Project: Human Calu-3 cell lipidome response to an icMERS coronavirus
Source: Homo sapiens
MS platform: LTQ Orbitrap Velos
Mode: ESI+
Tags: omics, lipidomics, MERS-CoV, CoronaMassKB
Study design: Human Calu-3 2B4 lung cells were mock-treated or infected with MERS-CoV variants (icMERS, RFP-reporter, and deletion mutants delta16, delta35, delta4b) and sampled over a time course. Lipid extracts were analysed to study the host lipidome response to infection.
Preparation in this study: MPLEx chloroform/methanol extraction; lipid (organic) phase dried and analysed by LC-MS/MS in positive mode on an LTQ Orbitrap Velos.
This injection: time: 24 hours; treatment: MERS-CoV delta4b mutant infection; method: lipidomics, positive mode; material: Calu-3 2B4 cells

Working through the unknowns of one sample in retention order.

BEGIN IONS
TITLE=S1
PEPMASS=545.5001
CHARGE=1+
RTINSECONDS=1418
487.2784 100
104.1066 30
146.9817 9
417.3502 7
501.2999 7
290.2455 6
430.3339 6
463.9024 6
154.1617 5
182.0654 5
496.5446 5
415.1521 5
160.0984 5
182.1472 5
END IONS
Tentative composition C33H66N2NaO2+. This ion alone may not settle the call. Some main peaks are unassigned, so the spectrum may be mixed.

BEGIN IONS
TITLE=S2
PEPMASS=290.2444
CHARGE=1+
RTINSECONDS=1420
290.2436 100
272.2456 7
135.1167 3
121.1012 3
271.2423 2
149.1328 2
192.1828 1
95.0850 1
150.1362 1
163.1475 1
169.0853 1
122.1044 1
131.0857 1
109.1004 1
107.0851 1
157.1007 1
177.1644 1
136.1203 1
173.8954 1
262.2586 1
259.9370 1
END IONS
Small ions: 109.1004 C8H13+, 95.0850 C7H11+.

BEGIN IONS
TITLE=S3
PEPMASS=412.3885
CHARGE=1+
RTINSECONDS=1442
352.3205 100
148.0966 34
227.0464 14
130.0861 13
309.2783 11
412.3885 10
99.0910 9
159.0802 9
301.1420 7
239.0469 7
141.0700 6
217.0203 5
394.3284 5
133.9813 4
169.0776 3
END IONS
Small ions: 148.0966 C6H14NO3+, 141.0700 C11H9+, 130.0861 C6H12NO2+, 99.0910 C5H11N2+.

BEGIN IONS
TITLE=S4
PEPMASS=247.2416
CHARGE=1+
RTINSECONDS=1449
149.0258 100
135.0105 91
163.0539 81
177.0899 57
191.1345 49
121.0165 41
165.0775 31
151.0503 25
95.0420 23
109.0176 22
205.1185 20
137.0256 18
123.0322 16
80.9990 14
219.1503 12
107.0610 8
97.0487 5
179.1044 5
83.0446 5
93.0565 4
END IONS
The ion is C18H31+. A better scan would help confirm this. Some main peaks are unassigned, so the spectrum may be mixed.

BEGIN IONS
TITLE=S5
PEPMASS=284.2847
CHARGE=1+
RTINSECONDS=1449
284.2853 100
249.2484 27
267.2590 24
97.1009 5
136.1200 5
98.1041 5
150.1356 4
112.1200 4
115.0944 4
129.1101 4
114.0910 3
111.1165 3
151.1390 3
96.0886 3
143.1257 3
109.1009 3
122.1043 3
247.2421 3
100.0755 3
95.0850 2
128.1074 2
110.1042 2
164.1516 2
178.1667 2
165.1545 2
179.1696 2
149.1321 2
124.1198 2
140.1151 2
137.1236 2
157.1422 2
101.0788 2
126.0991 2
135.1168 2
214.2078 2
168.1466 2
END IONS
Neutral losses: NH3 to 267.2590, H2O + NH3 to 249.2484.

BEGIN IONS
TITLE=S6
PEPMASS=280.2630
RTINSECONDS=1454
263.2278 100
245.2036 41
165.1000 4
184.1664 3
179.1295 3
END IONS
The ion is C18H34NO+. A better scan would help confirm this. Some main peaks are unassigned, so the spectrum may be mixed.

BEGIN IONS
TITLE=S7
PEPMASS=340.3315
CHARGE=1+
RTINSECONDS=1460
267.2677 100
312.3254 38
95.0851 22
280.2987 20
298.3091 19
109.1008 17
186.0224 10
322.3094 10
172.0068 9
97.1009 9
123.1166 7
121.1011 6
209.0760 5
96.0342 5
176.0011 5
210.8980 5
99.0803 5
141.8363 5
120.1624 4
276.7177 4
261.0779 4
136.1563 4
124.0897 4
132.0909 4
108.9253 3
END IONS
Candidate ion formulas, none certain: C20H42N3O+, score 0.52. If right, neutral C20H41N3O, [M+H]+. Under C20H42N3O+: assigned ions: 298.3091 C19H40NO+, 280.2987 C19H38N+, 267.2677 C18H35O+, 123.1166 C9H15+, 121.1011 C9H13+, 109.1008 C8H13+, 99.0803 C6H11O+, 97.1009 C7H13+, 95.0851 C7H11+.

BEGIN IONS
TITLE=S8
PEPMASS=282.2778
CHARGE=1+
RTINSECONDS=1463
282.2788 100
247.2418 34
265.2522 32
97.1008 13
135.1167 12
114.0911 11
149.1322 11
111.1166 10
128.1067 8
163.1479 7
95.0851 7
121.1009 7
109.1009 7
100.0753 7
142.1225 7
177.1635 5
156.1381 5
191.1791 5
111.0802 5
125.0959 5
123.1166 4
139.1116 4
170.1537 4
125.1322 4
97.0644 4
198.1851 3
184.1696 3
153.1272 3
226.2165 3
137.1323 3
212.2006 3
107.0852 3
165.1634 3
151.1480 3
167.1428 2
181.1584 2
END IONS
A weak lead: FA 18:1 amide, C18H35NO, [M+H]+. (p = 0.61).
Fragment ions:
- m/z 282.2788 precursor
- m/z 265.2522 C18H33O+
- m/z 247.2418 C18H31+
- m/z 226.2165 C14H28NO+
- m/z 212.2006 C13H26NO+
- m/z 198.1851 C12H24NO+
- m/z 184.1696 C11H22NO+
- m/z 181.1584 C12H21O+
- m/z 170.1537 C10H20NO+
- m/z 167.1428 C11H19O+
- m/z 165.1634 C12H21+
- m/z 156.1381 C9H18NO+
- m/z 153.1272 C10H17O+
- m/z 151.1480 C11H19+
- m/z 149.1322 C11H17+
- m/z 142.1225 C8H16NO+
- m/z 139.1116 C9H15O+
- m/z 137.1323 C10H17+
- m/z 135.1167 C10H15+
- m/z 128.1067 C7H14NO+
- m/z 125.1322 C9H17+
- m/z 125.0959 C8H13O+
- m/z 123.1166 C9H15+
- m/z 121.1009 C9H13+
- m/z 114.0911 C6H12NO+
- m/z 111.1166 C8H15+
- m/z 111.0802 C7H11O+
- m/z 109.1009 C8H13+
- m/z 107.0852 C8H11+
- m/z 100.0753 C5H10NO+
- m/z 97.1008 C7H13+
- m/z 97.0644 C6H9O+
- m/z 95.0851 C7H11+

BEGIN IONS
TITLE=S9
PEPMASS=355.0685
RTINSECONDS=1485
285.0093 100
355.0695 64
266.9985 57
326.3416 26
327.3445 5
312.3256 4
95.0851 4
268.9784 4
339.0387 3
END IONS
Reads as siloxane background ion. (p = 0.95)

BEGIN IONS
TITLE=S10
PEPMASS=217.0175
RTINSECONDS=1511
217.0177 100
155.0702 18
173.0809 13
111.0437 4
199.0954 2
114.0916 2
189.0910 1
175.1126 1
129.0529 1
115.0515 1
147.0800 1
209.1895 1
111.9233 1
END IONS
Small ions: 111.0437 C6H7O2+.

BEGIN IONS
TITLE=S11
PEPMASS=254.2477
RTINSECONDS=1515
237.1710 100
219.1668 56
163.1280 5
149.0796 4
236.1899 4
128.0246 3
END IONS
The ion is C16H32NO+. A better scan would help confirm this. Some main peaks are unassigned, so the spectrum may be mixed.

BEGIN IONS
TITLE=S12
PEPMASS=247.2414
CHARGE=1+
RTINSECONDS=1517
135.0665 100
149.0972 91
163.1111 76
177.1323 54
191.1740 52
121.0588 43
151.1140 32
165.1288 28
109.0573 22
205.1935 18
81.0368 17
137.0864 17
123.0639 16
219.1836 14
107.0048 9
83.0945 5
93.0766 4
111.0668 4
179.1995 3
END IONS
The ion is C18H31+. A better scan would help confirm this. Some main peaks are unassigned, so the spectrum may be mixed.

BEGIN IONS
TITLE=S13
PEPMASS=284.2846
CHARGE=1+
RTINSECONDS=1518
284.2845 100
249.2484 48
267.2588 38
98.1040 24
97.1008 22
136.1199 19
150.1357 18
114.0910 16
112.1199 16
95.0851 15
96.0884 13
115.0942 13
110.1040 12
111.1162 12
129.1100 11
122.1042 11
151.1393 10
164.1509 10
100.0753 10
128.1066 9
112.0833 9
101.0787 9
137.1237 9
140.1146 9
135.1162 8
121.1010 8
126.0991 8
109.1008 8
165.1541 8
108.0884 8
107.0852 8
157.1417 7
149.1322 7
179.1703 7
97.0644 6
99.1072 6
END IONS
Neutral losses: NH3 to 267.2588, H2O + NH3 to 249.2484.

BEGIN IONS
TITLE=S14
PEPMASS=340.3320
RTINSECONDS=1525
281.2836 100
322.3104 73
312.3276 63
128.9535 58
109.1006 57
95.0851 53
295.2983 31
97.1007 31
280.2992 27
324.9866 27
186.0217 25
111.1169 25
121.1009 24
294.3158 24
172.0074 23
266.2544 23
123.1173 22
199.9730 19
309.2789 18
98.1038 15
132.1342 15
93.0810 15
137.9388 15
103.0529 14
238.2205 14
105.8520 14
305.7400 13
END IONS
Small ions: 123.1173 C9H15+, 121.1009 C9H13+, 111.1169 C8H15+, 109.1006 C8H13+, 97.1007 C7H13+, 95.0851 C7H11+.

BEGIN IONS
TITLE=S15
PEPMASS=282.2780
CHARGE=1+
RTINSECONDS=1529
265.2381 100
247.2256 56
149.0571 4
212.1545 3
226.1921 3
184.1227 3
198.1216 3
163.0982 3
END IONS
Tentative composition C18H36NO+. A better scan would help confirm this.

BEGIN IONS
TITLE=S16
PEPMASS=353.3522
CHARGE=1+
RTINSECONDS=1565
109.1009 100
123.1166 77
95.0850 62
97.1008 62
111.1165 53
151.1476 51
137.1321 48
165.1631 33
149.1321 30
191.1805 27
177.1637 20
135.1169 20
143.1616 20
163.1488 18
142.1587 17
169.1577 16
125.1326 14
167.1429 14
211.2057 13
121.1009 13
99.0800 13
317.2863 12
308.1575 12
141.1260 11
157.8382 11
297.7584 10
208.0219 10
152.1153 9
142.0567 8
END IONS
Tentative composition C22H45N2O+. A better scan would help confirm this. (p = 0.69).
Fragment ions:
- m/z 211.2057 C14H27O+
- m/z 177.1637 C13H21+
- m/z 169.1577 C11H21O+
- m/z 167.1429 C11H19O+
- m/z 165.1631 C12H21+
- m/z 151.1476 C11H19+
- m/z 149.1321 C11H17+
- m/z 142.1587 C9H20N+
- m/z 137.1321 C10H17+
- m/z 135.1169 C10H15+
- m/z 125.1326 C9H17+
- m/z 123.1166 C9H15+
- m/z 121.1009 C9H13+
- m/z 111.1165 C8H15+
- m/z 109.1009 C8H13+
- m/z 99.0800 C6H11O+
- m/z 97.1008 C7H13+
- m/z 95.0850 C7H11+
